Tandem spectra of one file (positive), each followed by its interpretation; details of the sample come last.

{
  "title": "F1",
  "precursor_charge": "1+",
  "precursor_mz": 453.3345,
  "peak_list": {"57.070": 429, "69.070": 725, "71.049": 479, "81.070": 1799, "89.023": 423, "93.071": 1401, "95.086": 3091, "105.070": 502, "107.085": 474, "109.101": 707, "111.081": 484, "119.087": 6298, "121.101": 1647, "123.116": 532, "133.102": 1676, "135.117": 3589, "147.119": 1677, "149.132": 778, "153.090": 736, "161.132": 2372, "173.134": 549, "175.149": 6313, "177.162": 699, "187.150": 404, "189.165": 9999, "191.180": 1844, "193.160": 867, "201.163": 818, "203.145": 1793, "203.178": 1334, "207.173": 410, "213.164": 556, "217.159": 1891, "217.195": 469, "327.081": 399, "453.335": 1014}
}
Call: The ion is C30H45O3+. tR 871 s.

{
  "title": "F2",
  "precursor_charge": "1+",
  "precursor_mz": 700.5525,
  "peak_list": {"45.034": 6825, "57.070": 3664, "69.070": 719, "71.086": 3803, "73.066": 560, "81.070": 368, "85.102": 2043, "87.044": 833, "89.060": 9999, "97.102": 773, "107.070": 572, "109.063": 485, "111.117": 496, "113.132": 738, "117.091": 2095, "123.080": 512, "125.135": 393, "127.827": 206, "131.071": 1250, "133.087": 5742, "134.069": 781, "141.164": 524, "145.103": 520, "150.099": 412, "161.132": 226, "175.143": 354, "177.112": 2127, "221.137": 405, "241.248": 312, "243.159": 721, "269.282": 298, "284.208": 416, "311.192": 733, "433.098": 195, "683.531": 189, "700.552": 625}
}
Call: [M+NH4]+ of C36H74O11; a weak lead is CCCCCCCCCCCCCCCCOCCOCCOCCOCCOCCOCCOCCOCCOCCOCCO or something close to it. Class: Organooxygen compounds. (p = 0.52). tR 872 s.
Candidates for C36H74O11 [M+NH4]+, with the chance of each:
- CCCCCCCCCCCCCCCCOCCOCCOCCOCCOCCOCCOCCOCCOCCOCCO: 0.40
- something else: 0.60
Fragment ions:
- 45.034 C2H5O+
- 57.070 C4H9+
- 69.070 C5H9+
- 71.086 C5H11+
- 85.102 C6H13+
- 87.044 C4H7O2+
- 89.060 C4H9O2+
- 97.102 C7H13+
- 107.070 C4H11O3+
- 111.117 C8H15+
- 113.132 C8H17+
- 117.091 C6H13O2+
- 123.080 C8H11O+
- 131.071 C6H11O3+
- 141.164 C10H21+
- 177.112 C8H17O4+
- 243.159 C13H23O4+
- 700.552 C36H78NO11+ (precursor)

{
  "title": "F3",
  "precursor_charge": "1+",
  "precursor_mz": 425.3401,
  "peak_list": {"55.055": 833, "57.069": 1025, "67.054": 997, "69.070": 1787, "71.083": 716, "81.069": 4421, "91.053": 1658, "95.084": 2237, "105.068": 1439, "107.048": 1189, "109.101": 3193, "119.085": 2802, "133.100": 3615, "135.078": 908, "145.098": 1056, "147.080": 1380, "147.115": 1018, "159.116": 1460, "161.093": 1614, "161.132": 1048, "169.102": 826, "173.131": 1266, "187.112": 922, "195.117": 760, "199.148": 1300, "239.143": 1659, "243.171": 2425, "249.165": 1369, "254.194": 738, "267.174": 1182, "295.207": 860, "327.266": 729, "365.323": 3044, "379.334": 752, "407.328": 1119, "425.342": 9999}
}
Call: Best ion formula, uncertain: C29H45O2+. tR 878 s.

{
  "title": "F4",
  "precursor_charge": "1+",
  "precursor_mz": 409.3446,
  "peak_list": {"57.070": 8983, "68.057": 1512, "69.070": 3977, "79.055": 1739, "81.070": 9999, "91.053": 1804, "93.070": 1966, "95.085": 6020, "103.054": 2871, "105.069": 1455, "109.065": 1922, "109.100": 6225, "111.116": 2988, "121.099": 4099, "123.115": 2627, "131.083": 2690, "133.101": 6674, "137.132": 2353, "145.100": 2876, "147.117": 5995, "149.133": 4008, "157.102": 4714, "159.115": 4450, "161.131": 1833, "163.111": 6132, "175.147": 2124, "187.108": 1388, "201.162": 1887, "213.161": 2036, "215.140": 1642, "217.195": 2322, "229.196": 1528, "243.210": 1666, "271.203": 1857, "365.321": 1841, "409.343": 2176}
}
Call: Best ion formula, uncertain: C29H45O+. (p = 0.81). tR 875 s.
Fragment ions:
- 57.070 C4H9+
- 69.070 C5H9+
- 81.070 C6H9+
- 93.070 C7H9+
- 95.085 C7H11+
- 103.054 C8H7+
- 105.069 C8H9+
- 109.065 C7H9O+
- 133.101 C10H13+
- 137.132 C10H17+
- 147.117 C11H15+
- 149.133 C11H17+
- 157.102 C12H13+
- 163.111 C11H15O+
- 217.195 C16H25+ loss of C13H20O
- 229.196 C17H25+ loss of C12H20O
- 243.210 C18H27+ loss of C11H18O
- 365.321 C27H41+ loss of C2H4O
- 409.343 C29H45O+ (precursor)

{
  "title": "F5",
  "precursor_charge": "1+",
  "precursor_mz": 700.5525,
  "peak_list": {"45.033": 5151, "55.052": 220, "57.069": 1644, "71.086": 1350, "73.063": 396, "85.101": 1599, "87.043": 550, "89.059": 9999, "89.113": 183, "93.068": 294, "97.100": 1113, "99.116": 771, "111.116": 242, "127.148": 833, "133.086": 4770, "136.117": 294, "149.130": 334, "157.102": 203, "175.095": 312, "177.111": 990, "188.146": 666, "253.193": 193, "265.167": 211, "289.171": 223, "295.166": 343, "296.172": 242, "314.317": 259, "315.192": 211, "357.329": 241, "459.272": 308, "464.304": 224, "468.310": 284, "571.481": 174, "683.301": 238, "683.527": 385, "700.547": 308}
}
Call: [M+NH4]+ of C36H74O11; a weak lead is CCCCCCCCCCCCCCCCOCCOCCOCCOCCOCCOCCOCCOCCOCCOCCO or something close to it. Class: Organooxygen compounds. (p = 0.52). tR 873 s.
Candidates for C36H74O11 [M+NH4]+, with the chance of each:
- CCCCCCCCCCCCCCCCOCCOCCOCCOCCOCCOCCOCCOCCOCCOCCO: 0.40
- something else: 0.60
Fragment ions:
- 45.033 C2H5O+
- 57.069 C4H9+
- 71.086 C5H11+
- 85.101 C6H13+
- 87.043 C4H7O2+
- 89.059 C4H9O2+
- 127.148 C9H19+
- 133.086 C6H13O3+
- 177.111 C8H17O4+

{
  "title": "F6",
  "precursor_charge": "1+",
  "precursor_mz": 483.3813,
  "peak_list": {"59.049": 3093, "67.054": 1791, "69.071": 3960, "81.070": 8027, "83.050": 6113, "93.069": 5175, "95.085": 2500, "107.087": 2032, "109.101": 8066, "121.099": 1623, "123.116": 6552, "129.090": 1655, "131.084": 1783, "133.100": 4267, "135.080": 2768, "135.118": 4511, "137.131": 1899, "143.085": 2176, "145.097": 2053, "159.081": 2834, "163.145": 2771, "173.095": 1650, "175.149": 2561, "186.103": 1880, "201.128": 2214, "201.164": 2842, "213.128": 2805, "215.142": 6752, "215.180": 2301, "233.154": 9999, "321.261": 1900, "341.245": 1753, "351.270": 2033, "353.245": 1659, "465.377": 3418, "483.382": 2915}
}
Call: Ion C32H51O3+, likely [M+H]+ of C32H50O3; structure open. (p = 0.83). tR 876 s.
Candidates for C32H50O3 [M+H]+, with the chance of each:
- C=CC(C#CC#CC(O)C=CCCCCCCC)OC1(C)CCCC2(C)CCC(C(C)(C)O)CC21: 0.04
- CCCCCCCCCCCC(=O)OC(=O)C=C(C)C=CC=C(C)C=CC1=C(C)CCCC1(C)C: 0.04
- C=CC(O)C#CC#CC(C=CCCCCCCC)OC1(C)CCCC2(C)CCC(C(C)(C)O)CC21: 0.03
- something else: 0.89
Fragment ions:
- 59.049 C3H7O+
- 67.054 C5H7+
- 69.071 C5H9+
- 81.070 C6H9+
- 83.050 C5H7O+
- 93.069 C7H9+
- 95.085 C7H11+
- 109.101 C8H13+
- 123.116 C9H15+
- 135.080 C9H11O+
- 135.118 C10H15+
- 143.085 C11H11+
- 159.081 C11H11O+
- 173.095 C12H13O+
- 175.149 C13H19+
- 186.103 C13H14O+•
- 201.128 C14H17O+
- 201.164 C15H21+
- 213.128 C15H17O+
- 215.180 C16H23+
- 233.154 C15H21O2+
- 483.382 C32H51O3+ (precursor)

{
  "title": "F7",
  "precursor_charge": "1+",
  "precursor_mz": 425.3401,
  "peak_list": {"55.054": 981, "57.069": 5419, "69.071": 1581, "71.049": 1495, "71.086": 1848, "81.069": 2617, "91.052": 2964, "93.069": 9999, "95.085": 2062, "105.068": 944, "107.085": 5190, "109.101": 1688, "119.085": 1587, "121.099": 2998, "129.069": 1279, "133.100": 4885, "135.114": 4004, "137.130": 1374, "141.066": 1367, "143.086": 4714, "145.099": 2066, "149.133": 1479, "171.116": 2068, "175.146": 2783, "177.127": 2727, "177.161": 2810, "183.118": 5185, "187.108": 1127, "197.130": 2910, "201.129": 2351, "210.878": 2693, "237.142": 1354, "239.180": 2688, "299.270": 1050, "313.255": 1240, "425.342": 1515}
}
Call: Best ion formula, uncertain: C29H45O2+. tR 870 s.

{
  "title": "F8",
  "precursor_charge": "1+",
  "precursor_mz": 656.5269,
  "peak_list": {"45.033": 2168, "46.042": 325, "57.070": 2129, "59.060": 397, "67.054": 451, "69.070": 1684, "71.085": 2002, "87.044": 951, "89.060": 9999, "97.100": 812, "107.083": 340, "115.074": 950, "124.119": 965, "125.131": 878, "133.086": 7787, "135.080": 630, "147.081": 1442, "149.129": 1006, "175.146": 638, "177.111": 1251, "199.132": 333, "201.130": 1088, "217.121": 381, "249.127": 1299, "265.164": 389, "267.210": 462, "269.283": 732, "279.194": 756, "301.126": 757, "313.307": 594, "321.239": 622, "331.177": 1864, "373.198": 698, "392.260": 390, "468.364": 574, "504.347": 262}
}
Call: Ion C34H74NO10+, likely [M+NH4]+ of C34H70O10; structure open. (p = 0.82). tR 879 s.
Candidates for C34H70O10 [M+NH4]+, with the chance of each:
- CCCCCCCCCCCCCCCCOCCOCCOCCOCCOCCOCCOCCOCCOCCO: 0.38
- CCCCCCCCOCCOCCOCCOCCOCCOCCOCCOCCOCCOCCCCCCCC: 0.13
- something else: 0.49
Fragment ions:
- 45.033 C2H5O+
- 57.070 C4H9+
- 67.054 C5H7+
- 69.070 C5H9+
- 71.085 C5H11+
- 87.044 C4H7O2+
- 135.080 C9H11O+
- 147.081 C10H11O+
- 267.210 C20H27+
- 279.194 C17H27O3+

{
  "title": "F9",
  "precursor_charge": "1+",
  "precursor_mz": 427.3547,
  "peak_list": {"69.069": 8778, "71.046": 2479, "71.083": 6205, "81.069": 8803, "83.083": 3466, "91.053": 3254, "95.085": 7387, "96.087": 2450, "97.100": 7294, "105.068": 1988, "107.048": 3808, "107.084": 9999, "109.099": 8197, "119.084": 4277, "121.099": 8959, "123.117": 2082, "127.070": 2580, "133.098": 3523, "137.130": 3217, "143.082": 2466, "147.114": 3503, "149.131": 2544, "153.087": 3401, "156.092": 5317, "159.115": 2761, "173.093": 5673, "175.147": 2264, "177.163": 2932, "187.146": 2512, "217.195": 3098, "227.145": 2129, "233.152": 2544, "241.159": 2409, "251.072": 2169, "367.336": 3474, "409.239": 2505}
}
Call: The ion is C29H47O2+. Much of the strong signal is not assigned to this ion. tR 878 s.

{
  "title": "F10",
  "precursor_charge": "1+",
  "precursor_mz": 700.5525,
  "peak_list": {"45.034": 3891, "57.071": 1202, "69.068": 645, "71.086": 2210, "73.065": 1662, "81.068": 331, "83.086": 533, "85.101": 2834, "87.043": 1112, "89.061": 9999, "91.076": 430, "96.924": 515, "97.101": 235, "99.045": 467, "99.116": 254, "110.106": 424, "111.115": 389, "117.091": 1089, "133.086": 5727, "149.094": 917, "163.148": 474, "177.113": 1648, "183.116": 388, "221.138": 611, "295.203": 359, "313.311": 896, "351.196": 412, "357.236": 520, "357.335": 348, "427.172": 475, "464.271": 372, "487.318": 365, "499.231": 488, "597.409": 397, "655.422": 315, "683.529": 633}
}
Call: [M+NH4]+ of C36H74O11; a weak lead is CCCCCCCCCCCCCCCCOCCOCCOCCOCCOCCOCCOCCOCCOCCOCCO or something close to it. (p = 0.52). tR 871 s.
Candidates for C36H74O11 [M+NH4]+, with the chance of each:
- CCCCCCCCCCCCCCCCOCCOCCOCCOCCOCCOCCOCCOCCOCCOCCO: 0.40
- something else: 0.60
Fragment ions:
- 45.034 C2H5O+
- 57.071 C4H9+
- 71.086 C5H11+
- 73.065 C4H9O+
- 83.086 C6H11+
- 85.101 C6H13+
- 87.043 C4H7O2+
- 89.061 C4H9O2+
- 91.076 C4H11O2+
- 117.091 C6H13O2+
- 133.086 C6H13O3+
- 163.148 C12H19+
- 221.138 C10H21O5+
- 313.311 C20H41O2+
- 683.529 C36H75O11+ loss of NH3

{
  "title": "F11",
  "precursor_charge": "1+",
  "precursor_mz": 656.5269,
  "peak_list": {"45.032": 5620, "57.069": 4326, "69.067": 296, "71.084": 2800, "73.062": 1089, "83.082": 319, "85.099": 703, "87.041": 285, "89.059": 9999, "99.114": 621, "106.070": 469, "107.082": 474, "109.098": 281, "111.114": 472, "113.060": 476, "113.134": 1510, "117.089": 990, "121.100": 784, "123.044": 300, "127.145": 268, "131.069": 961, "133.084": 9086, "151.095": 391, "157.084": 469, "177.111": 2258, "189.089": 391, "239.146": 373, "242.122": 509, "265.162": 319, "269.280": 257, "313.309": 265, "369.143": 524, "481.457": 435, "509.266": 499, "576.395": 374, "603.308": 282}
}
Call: The ion is C34H74NO10+. A better scan would help confirm this. tR 878 s.

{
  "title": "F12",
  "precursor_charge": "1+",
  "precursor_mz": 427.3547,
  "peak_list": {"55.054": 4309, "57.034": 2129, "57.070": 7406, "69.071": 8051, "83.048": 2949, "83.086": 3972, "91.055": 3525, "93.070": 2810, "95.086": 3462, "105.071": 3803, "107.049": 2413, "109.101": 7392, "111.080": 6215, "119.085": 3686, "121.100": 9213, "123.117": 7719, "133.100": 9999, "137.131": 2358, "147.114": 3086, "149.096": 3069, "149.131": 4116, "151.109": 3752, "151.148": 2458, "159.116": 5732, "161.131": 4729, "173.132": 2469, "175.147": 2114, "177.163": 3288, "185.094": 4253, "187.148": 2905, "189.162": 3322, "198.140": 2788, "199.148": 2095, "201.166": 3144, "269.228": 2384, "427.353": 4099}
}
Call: The ion is C29H47O2+. (p = 0.97). tR 875 s.
Fragment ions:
- 55.054 C4H7+
- 57.034 C3H5O+
- 57.070 C4H9+
- 69.071 C5H9+
- 83.086 C6H11+
- 91.055 C7H7+
- 93.070 C7H9+
- 95.086 C7H11+
- 107.049 C7H7O+
- 109.101 C8H13+
- 111.080 C7H11O+
- 123.117 C9H15+
- 149.096 C10H13O+
- 151.148 C11H19+
- 159.116 C12H15+
- 173.132 C13H17+
- 175.147 C13H19+
- 177.163 C13H21+
- 187.148 C14H19+
- 198.140 C15H18+•
- 199.148 C15H19+
- 427.353 C29H47O2+ (precursor)

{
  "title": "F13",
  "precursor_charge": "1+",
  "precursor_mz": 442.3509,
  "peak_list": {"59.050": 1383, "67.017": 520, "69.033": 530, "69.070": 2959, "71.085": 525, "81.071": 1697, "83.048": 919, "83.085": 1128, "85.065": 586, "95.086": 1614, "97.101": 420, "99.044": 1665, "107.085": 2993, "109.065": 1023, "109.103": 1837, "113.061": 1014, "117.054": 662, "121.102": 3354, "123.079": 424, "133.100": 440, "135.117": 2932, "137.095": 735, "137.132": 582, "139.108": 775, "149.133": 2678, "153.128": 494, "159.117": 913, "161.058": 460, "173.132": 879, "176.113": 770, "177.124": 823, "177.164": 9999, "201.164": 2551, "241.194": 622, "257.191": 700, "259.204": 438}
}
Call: Best ion formula, uncertain: C25H48NO5+. (p = 0.81). tR 880 s.
Fragment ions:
- 59.050 C3H7O+
- 67.017 C4H3O+
- 69.033 C4H5O+
- 69.070 C5H9+
- 71.085 C5H11+
- 81.071 C6H9+
- 83.085 C6H11+
- 85.065 C5H9O+
- 95.086 C7H11+
- 97.101 C7H13+
- 99.044 C5H7O2+
- 107.085 C8H11+
- 109.065 C7H9O+
- 117.054 C5H9O3+
- 133.100 C10H13+
- 135.117 C10H15+
- 137.132 C10H17+
- 149.133 C11H17+
- 153.128 C10H17O+
- 159.117 C12H15+
- 173.132 C13H17+
- 177.164 C13H21+
- 201.164 C15H21+

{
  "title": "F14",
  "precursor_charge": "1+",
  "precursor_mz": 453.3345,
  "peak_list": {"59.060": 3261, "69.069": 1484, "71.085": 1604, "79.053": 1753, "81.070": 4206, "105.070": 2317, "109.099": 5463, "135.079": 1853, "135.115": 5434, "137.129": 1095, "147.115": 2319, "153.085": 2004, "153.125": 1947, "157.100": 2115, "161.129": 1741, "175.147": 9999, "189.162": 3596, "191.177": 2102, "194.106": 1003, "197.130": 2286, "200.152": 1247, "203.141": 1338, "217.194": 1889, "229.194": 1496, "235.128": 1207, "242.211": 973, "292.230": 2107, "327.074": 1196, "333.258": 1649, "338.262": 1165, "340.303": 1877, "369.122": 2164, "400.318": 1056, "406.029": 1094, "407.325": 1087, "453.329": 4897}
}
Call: The ion is C30H45O3+. Much of the strong signal is not assigned to this ion. tR 873 s.

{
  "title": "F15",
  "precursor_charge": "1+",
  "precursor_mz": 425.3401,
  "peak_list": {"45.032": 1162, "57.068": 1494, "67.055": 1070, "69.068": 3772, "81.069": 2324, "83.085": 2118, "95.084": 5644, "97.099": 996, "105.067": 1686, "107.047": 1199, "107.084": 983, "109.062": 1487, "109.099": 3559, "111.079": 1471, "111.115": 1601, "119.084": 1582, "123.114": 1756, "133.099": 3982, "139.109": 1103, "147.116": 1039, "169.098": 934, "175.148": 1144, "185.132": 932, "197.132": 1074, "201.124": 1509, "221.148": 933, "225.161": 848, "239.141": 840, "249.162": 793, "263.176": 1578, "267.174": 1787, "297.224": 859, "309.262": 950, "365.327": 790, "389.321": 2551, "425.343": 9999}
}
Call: Best ion formula, uncertain: C29H45O2+. tR 878 s.

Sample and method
Organism: Sandwithia guyanensis
Mass spectrometer: 6520 Quadrupole Time-of-Flight LC/MS
Study design: Untargeted LC-MS/MS profiling of a Sandwithia guyanensis bark extract and its chromatographic fractions. The runs are fractions of one extract, so no group comparison is designed.
Preparation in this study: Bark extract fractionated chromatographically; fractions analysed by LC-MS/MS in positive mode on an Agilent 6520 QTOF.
Fraction: F5
Material: bark
Data set: Sandwithia guyanensis extract and fractions
Tags: Sandwithia, Euphorbiaceae
